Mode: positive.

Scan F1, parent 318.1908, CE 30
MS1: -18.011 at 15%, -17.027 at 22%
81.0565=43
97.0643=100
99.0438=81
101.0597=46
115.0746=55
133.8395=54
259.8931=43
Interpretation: Tentative composition C15H28NO6+. This scan alone may not settle the call. It comes off at 7.2 min.
Peaks: 115.0746 C6H11O2+; 101.0597 C5H9O2+; 99.0438 C5H7O2+; 97.0643 C6H9O+

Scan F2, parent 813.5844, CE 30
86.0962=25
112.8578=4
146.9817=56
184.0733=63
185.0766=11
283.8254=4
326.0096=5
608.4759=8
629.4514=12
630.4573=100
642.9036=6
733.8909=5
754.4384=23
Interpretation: Tentative composition C45H83NO9P+. The selected precursor is its M+1 isotope peak. It comes off at 7.2 min.

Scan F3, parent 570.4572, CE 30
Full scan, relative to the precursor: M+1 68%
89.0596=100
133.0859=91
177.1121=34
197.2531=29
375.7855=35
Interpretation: Tentatively CCCCCCCCCCCCCOCCOCCOCCOCCOCCOCCOCCOCCO or a related isomer (C29H60O9, [M+NH4]+). It comes off at 7.2 min.
Peaks: 177.1121 C8H17O4+; 133.0859 C6H13O3+; 89.0596 C4H9O2+

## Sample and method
Species: Caenorhabditis elegans
Instrument: Thermo Orbitrap ID-X Tribrid
Study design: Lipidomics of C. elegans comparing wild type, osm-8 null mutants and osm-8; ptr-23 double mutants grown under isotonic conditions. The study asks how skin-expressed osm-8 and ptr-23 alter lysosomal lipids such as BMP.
Genotype: wild type
Medium: NGM plates with OP50, 51 mM NaCl
Material: whole worms (day 1 adults)
Method: positive mode lipidomics, C18
Time: day 1 adult
Project: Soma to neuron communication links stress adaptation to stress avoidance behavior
